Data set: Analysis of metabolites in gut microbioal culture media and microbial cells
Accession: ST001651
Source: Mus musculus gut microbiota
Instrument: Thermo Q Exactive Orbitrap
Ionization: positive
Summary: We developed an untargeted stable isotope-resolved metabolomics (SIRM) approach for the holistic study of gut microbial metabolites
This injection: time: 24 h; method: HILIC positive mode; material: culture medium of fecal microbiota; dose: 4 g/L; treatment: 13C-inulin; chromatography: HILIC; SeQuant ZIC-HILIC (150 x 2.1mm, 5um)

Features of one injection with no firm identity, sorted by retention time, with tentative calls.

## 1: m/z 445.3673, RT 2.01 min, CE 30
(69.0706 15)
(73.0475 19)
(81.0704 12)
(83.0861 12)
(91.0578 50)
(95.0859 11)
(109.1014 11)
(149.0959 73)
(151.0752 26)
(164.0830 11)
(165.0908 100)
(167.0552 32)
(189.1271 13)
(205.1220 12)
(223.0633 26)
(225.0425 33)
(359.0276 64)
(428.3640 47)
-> Best ion formula, uncertain: C29H49O3+.
Peak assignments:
  69.0706 C5H9+
  81.0704 C6H9+
  83.0861 C6H11+
  95.0859 C7H11+
  109.1014 C8H13+
  149.0959 C10H13O+
  151.0752 C9H11O2+
  164.0830 C10H12O2+•
  165.0908 C10H13O2+
  189.1271 C13H17O+
  205.1220 C13H17O2+
  428.3640 C29H48O2+•

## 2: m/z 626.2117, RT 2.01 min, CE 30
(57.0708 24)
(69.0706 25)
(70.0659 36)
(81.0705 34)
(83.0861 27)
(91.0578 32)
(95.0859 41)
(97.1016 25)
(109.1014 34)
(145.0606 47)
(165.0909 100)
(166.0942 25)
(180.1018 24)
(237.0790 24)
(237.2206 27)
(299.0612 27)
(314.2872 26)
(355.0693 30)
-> Low-mass fragments fit 145.0606 C5H9N2O3+, 109.1014 C8H13+, 97.1016 C7H13+, 95.0859 C7H11+, 83.0861 C6H11+, 81.0705 C6H9+.

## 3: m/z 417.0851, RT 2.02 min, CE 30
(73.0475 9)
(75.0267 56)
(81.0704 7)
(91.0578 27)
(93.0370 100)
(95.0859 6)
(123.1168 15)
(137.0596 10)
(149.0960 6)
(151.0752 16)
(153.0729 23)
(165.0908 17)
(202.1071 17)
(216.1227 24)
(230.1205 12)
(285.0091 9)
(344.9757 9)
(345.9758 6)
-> Low-mass fragments fit 149.0960 C10H13O+, 123.1168 C9H15+, 95.0859 C7H11+, 81.0704 C6H9+.
